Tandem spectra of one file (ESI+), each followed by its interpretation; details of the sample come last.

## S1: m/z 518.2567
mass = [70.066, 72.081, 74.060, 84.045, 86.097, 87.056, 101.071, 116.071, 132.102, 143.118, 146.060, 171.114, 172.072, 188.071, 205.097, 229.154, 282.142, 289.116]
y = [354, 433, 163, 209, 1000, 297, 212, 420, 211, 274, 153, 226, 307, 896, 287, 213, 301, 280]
Ion formula probably C25H36N5O7+. Eluted at 1.1 min.
Peak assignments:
- 70.066 C4H8N+
- 72.081 C4H10N+
- 74.060 C3H8NO+
- 84.045 C4H6NO+
- 86.097 C5H12N+
- 87.056 C3H7N2O+
- 101.071 C4H9N2O+
- 116.071 C5H10NO2+
- 132.102 C6H14NO2+
- 143.118 C7H15N2O+
- 146.060 C9H8NO+
- 171.114 C8H15N2O2+
- 172.072 C6H10N3O3+
- 188.071 C11H10NO2+
- 205.097 C11H13N2O2+
- 229.154 C11H21N2O3+
- 282.142 C8H20N5O6+

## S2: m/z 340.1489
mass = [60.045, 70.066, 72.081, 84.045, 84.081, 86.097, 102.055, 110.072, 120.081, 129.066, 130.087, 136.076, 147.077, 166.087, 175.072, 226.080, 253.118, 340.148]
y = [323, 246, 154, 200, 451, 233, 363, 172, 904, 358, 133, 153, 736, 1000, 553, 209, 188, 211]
Tentatively Ser-Ser-Phe, NC(CO)C(=O)NC(CO)C(=O)NC(Cc1ccccc1)C(=O)O or a related isomer (C15H21N3O6, [M+H]+). Likely class: Polypeptides. Eluted at 1.1 min.
Peak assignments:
- 60.045 C2H6NO+
- 70.066 C4H8N+
- 72.081 C4H10N+
- 84.045 C4H6NO+
- 84.081 C5H10N+
- 86.097 C5H12N+
- 102.055 C4H8NO2+
- 110.072 C5H8N3+
- 129.066 C5H9N2O2+
- 130.087 C6H12NO2+
- 136.076 C8H10NO+
- 147.077 C5H11N2O3+ loss of C10H11NO3
- 166.087 C9H12NO2+ loss of C6H10N2O4
- 175.072 C6H11N2O4+ loss of C9H11NO2
- 253.118 C12H17N2O4+ loss of C3H5NO2
- 340.148 C15H22N3O6+ precursor
Chance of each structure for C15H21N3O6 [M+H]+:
- 61% Ser-Ser-Phe, NC(CO)C(=O)NC(CO)C(=O)NC(Cc1ccccc1)C(=O)O
- 39% not listed

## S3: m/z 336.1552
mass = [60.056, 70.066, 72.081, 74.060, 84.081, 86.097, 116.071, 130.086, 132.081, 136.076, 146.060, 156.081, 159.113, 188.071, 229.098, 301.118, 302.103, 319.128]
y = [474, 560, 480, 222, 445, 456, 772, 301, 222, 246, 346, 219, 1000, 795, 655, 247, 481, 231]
Ion C16H22N3O5+, likely [M+H]+ of C16H21N3O5; structure open. Likely class: Carboxylic acids and derivatives. Eluted at 1.1 min.
Peak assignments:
- 70.066 C4H8N+
- 72.081 C4H10N+
- 74.060 C3H8NO+
- 84.081 C5H10N+
- 86.097 C5H12N+
- 116.071 C5H10NO2+
- 130.086 C6H12NO2+
- 132.081 C9H10N+
- 136.076 C8H10NO+
- 146.060 C9H8NO+ loss of C7H14N2O4
- 156.081 C11H10N+ loss of C5H12N2O5
- 159.113 C7H15N2O2+ loss of C9H7NO3
- 188.071 C11H10NO2+ loss of C5H12N2O3
- 229.098 C13H13N2O2+ loss of C3H9NO3
- 301.118 C16H17N2O4+ loss of H2O + NH3
- 319.128 C16H19N2O5+ loss of NH3
Chance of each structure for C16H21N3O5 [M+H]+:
- 35% Gly-Tyr-Pro, NCC(=O)NC(Cc1ccc(O)cc1)C(=O)N1CCCC1C(=O)O
- 65% not listed

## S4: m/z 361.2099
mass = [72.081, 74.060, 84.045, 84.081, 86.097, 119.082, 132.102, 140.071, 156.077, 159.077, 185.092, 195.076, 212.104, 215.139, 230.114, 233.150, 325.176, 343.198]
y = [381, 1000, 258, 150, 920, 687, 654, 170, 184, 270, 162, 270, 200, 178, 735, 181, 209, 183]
Tentatively Thr-Gln-Ile, CCC(C)C(NC(=O)C(CCC(N)=O)NC(=O)C(N)C(C)O)C(=O)O or a related isomer (C15H28N4O6, [M+H]+). Eluted at 1.1 min.
Peak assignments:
- 72.081 C4H10N+
- 74.060 C3H8NO+
- 84.045 C4H6NO+
- 84.081 C5H10N+
- 86.097 C5H12N+
- 119.082 C4H11N2O2+
- 132.102 C6H14NO2+
- 140.071 C7H10NO2+
- 156.077 C6H10N3O2+
- 159.077 C6H11N2O3+
- 185.092 C8H13N2O3+ loss of C7H16N2O3
- 195.076 C9H11N2O3+ loss of C6H18N2O3
- 212.104 C9H14N3O3+ loss of C6H15NO3
- 215.139 C10H19N2O3+ loss of C5H10N2O3
- 230.114 C9H16N3O4+ loss of C6H13NO2
- 233.150 C10H21N2O4+ loss of C5H8N2O2
- 343.198 C15H27N4O5+ loss of H2O
Chance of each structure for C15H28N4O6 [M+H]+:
- 17% Thr-Gln-Leu, CC(C)CC(NC(=O)C(CCC(N)=O)NC(=O)C(N)C(C)O)C(=O)O
- 9% Thr-Gln-Ile, CCC(C)C(NC(=O)C(CCC(N)=O)NC(=O)C(N)C(C)O)C(=O)O
- 74% not listed

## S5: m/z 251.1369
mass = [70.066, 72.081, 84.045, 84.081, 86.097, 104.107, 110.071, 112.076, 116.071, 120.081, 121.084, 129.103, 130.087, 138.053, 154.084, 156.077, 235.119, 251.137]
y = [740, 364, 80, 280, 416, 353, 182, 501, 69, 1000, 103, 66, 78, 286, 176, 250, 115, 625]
Ion C11H20N2NaO3+, likely [M+Na]+ of C11H20N2O3; structure open. Likely class: Carboxylic acids and derivatives. A better scan would help confirm this. Eluted at 1.1 min.
Peak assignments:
- 70.066 C4H8N+ loss of C7H12NNaO3
- 72.081 C4H10N+ loss of C7H10NNaO3
- 84.045 C4H6NO+ loss of C7H14NNaO2
- 84.081 C5H10N+ loss of C6H10NNaO3
- 86.097 C5H12N+ loss of C6H8NNaO3
- 104.107 C5H14NO+ loss of C6H6NNaO2
- 112.076 C6H10NO+ loss of C5H10NNaO2
- 116.071 C5H10NO2+ loss of C6H10NNaO
- 129.103 C6H13N2O+ loss of C5H7NaO2
- 130.087 C6H12NO2+ loss of C5H8NNaO
- 138.053 C5H9NNaO2+ loss of C6H11NO
- 154.084 C6H13NNaO2+ loss of C5H7NO
- 251.137 C11H20N2NaO3+ precursor

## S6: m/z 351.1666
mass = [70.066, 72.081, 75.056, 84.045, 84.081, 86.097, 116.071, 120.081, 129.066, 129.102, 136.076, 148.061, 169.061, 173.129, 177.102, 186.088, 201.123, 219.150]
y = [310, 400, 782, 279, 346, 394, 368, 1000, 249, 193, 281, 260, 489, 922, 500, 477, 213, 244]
Tentatively Gly-Gln-Phe, NCC(=O)NC(CCC(N)=O)C(=O)NC(Cc1ccccc1)C(=O)O or a related isomer (C16H22N4O5, [M+H]+). A better scan would help confirm this. Eluted at 1.1 min.
Peak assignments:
- 70.066 C4H8N+
- 72.081 C4H10N+
- 75.056 C2H7N2O+
- 84.045 C4H6NO+
- 84.081 C5H10N+
- 86.097 C5H12N+
- 116.071 C5H10NO2+
- 129.066 C5H9N2O2+
- 129.102 C6H13N2O+
- 136.076 C8H10NO+
- 148.061 C5H10NO4+
- 169.061 C7H9N2O3+ loss of C9H14N2O2
- 173.129 C8H17N2O2+ loss of C8H6N2O3
- 177.102 C10H13N2O+ loss of C6H10N2O4
- 186.088 C7H12N3O3+ loss of C9H11NO2
- 201.123 C9H17N2O3+ loss of C7H6N2O2
- 219.150 C13H19N2O+ loss of C3H4N2O4
Chance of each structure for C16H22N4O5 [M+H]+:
- 33% Gly-Gln-Phe, NCC(=O)NC(CCC(N)=O)C(=O)NC(Cc1ccccc1)C(=O)O
- 3% Gly-Phe-Gln, NCC(=O)NC(Cc1ccccc1)C(=O)NC(CCC(N)=O)C(=O)O
- 64% not listed

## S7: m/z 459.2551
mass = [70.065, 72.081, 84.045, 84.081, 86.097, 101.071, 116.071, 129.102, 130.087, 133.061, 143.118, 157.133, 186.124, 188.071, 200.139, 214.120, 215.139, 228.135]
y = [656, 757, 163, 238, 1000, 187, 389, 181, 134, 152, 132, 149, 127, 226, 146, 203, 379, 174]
Ion C19H35N6O7+, likely [M+H]+ of C19H34N6O7; structure open. A better scan would help confirm this. Eluted at 1.1 min.
Peak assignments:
- 70.065 C4H8N+
- 72.081 C4H10N+
- 84.045 C4H6NO+
- 84.081 C5H10N+
- 86.097 C5H12N+
- 101.071 C4H9N2O+
- 116.071 C5H10NO2+
- 129.102 C6H13N2O+
- 130.087 C6H12NO2+
- 133.061 C4H9N2O3+
- 143.118 C7H15N2O+
- 157.133 C8H17N2O+
- 186.124 C8H16N3O2+
- 188.071 C11H10NO2+
- 200.139 C9H18N3O2+
- 214.120 C9H16N3O3+
- 215.139 C10H19N2O3+
- 228.135 C10H18N3O3+

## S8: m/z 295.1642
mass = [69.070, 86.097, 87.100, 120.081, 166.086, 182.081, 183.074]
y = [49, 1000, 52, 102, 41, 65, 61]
Likely H-Leu-Tyr-OH, CC(C)CC(N)C(=O)NC(Cc1ccc(O)cc1)C(=O)O or a close isomer (C15H22N2O4, [M+H]+). Likely class: Carboxylic acids and derivatives. Eluted at 1.1 min.
Peak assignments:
- 69.070 C5H9+
- 86.097 C5H12N+
- 166.086 C9H12NO2+ loss of C6H11NO2
- 182.081 C9H12NO3+ loss of C6H11NO
Chance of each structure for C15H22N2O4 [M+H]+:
- 27% Ile-Tyr, CCC(C)C(N)C(=O)NC(Cc1ccc(O)cc1)C(=O)O
- 11% H-Leu-Tyr-OH, CC(C)CC(N)C(=O)NC(Cc1ccc(O)cc1)C(=O)O
- 62% not listed

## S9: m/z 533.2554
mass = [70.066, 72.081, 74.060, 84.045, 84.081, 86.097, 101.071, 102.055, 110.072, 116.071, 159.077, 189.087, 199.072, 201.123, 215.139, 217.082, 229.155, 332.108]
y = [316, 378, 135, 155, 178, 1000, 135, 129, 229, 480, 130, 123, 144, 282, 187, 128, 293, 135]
By mass alone: 116.071 C5H10NO2+, 102.055 C4H8NO2+, 101.071 C4H9N2O+, 86.097 C5H12N+, 84.081 C5H10N+, 84.045 C4H6NO+, 74.060 C3H8NO+, 72.081 C4H10N+, 70.066 C4H8N+. Often a marker: 86.097 (leucine or isoleucine immonium), 84.081 (lysine or pipecolate immonium), 84.045 (glutamate or glutamine fragment); isomers are possible. Ranked ion formulas (unconfirmed): C20H41N2O14+ (95% of fragment height). Eluted at 1.1 min.

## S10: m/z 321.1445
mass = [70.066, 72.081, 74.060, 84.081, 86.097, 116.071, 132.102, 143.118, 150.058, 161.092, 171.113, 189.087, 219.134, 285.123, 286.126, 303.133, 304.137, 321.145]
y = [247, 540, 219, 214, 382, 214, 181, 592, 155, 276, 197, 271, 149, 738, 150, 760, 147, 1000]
Ion formula probably C16H21N2O5+. Eluted at 1.1 min.
Peak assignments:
- 70.066 C4H8N+
- 72.081 C4H10N+
- 74.060 C3H8NO+
- 84.081 C5H10N+
- 86.097 C5H12N+
- 116.071 C5H10NO2+
- 132.102 C6H14NO2+ loss of C10H7NO3
- 143.118 C7H15N2O+ loss of C9H6O4
- 161.092 C6H13N2O3+ loss of C10H8O2
- 171.113 C8H15N2O2+ loss of C8H6O3
- 189.087 C7H13N2O4+ loss of C9H8O
- 285.123 C16H17N2O3+ loss of 2 H2O
- 303.133 C16H19N2O4+ loss of H2O
- 321.145 C16H21N2O5+ precursor

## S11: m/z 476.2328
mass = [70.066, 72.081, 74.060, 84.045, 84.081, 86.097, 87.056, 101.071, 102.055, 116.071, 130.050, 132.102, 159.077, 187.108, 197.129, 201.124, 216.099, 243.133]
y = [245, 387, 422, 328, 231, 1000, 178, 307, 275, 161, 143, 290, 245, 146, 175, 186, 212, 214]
Ion C19H34N5O9+, likely [M+H]+ of C19H33N5O9; structure open. Eluted at 1.2 min.
Peak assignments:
- 70.066 C4H8N+
- 72.081 C4H10N+
- 74.060 C3H8NO+
- 84.045 C4H6NO+
- 84.081 C5H10N+
- 86.097 C5H12N+
- 87.056 C3H7N2O+
- 101.071 C4H9N2O+
- 102.055 C4H8NO2+
- 116.071 C5H10NO2+
- 130.050 C5H8NO3+
- 132.102 C6H14NO2+
- 159.077 C6H11N2O3+
- 187.108 C8H15N2O3+
- 197.129 C10H17N2O2+
- 201.124 C9H17N2O3+
- 216.099 C8H14N3O4+

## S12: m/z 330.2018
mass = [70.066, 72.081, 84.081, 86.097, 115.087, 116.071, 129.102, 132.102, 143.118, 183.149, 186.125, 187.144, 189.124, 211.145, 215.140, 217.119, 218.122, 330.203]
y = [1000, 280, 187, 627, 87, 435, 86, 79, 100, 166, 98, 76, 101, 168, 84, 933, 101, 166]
Tentatively Ile-Thr-Pro, CCC(C)C(N)C(=O)NC(C(=O)N1CCCC1C(=O)O)C(C)O or a related isomer (C15H27N3O5, [M+H]+). Likely class: Carboxylic acids and derivatives. Eluted at 1.2 min.
Peak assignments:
- 70.066 C4H8N+
- 72.081 C4H10N+
- 84.081 C5H10N+
- 86.097 C5H12N+
- 115.087 C5H11N2O+
- 116.071 C5H10NO2+
- 129.102 C6H13N2O+
- 132.102 C6H14NO2+ loss of C9H14N2O3
- 143.118 C7H15N2O+ loss of C8H13NO4
- 183.149 C10H19N2O+ loss of C5H9NO4
- 186.125 C8H16N3O2+ loss of C7H12O3
- 187.144 C9H19N2O2+ loss of C6H9NO3
- 189.124 C8H17N2O3+ loss of C7H11NO2
- 211.145 C11H19N2O2+ loss of C4H9NO3
- 215.140 C10H19N2O3+ loss of C5H9NO2
- 217.119 C9H17N2O4+ loss of C6H11NO
- 330.203 C15H28N3O5+ precursor
Chance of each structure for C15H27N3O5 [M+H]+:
- 10% Ile-Thr-Pro, CCC(C)C(N)C(=O)NC(C(=O)N1CCCC1C(=O)O)C(C)O
- 7% Leu-Thr-Pro, CC(C)CC(N)C(=O)NC(C(=O)N1CCCC1C(=O)O)C(C)O
- 83% not listed

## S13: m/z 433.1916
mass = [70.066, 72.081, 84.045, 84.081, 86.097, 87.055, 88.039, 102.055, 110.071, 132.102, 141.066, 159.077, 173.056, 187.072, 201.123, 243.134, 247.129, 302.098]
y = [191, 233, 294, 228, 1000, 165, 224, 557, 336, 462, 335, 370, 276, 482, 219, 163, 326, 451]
Ion C17H29N4O9+, likely [M+H]+ of C17H28N4O9; structure open. A better scan would help confirm this. Eluted at 1.2 min.
Peak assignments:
- 70.066 C4H8N+
- 72.081 C4H10N+
- 84.045 C4H6NO+
- 84.081 C5H10N+
- 86.097 C5H12N+
- 87.055 C3H7N2O+
- 88.039 C3H6NO2+
- 102.055 C4H8NO2+
- 110.071 C5H8N3+
- 132.102 C6H14NO2+
- 141.066 C6H9N2O2+
- 159.077 C6H11N2O3+
- 173.056 C6H9N2O4+
- 187.072 C7H11N2O4+
- 201.123 C9H17N2O3+
- 243.134 C11H19N2O4+ loss of C6H10N2O5
- 247.129 C10H19N2O5+ loss of C7H10N2O4
- 302.098 C11H16N3O7+ loss of C6H13NO2

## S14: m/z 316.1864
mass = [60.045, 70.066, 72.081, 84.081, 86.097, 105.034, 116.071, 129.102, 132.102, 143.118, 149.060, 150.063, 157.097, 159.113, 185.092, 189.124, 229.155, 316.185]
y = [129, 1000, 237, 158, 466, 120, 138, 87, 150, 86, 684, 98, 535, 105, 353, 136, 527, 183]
Tentatively Ser-Pro-Ile, CCC(C)C(NC(=O)C1CCCN1C(=O)C(N)CO)C(=O)O or a related isomer (C14H25N3O5, [M+H]+). Eluted at 1.2 min.
Peak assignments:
- 60.045 C2H6NO+
- 70.066 C4H8N+
- 72.081 C4H10N+
- 84.081 C5H10N+
- 86.097 C5H12N+
- 105.034 C7H5O+
- 116.071 C5H10NO2+
- 129.102 C6H13N2O+ loss of C8H13NO4
- 132.102 C6H14NO2+ loss of C8H12N2O3
- 143.118 C7H15N2O+ loss of C7H11NO4
- 149.060 C9H9O2+ loss of C5H17N3O3
- 157.097 C7H13N2O2+ loss of C7H13NO3
- 159.113 C7H15N2O2+ loss of C7H11NO3
- 185.092 C8H13N2O3+ loss of C6H13NO2
- 189.124 C8H17N2O3+ loss of C6H9NO2
- 229.155 C11H21N2O3+ loss of C3H5NO2
- 316.185 C14H26N3O5+ precursor
Chance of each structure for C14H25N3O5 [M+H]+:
- 14% Ser-Pro-Ile, CCC(C)C(NC(=O)C1CCCN1C(=O)C(N)CO)C(=O)O
- 86% not listed

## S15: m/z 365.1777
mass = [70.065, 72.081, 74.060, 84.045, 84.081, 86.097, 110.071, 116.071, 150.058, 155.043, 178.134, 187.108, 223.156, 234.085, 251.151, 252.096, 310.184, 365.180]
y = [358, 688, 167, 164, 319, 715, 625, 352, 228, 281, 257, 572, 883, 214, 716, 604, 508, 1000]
By mass alone: 116.071 C5H10NO2+, 86.097 C5H12N+, 84.081 C5H10N+, 84.045 C4H6NO+, 74.060 C3H8NO+, 72.081 C4H10N+, 70.065 C4H8N+. Often a marker: 86.097 (leucine or isoleucine immonium), 84.081 (lysine or pipecolate immonium), 84.045 (glutamate or glutamine fragment); isomers are possible. Eluted at 1.2 min.

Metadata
Species: Mus musculus
MS platform: Q Exactive
Study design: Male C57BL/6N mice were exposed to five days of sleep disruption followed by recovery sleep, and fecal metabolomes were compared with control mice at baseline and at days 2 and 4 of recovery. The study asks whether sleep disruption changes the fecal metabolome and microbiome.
Preparation in this study: Fecal extracts; Kinetex C18 UHPLC, 9 min gradient water/acetonitrile with 0.1% formic acid; Q Exactive positive mode data-dependent MS/MS, MS1 150-1500 m/z.
This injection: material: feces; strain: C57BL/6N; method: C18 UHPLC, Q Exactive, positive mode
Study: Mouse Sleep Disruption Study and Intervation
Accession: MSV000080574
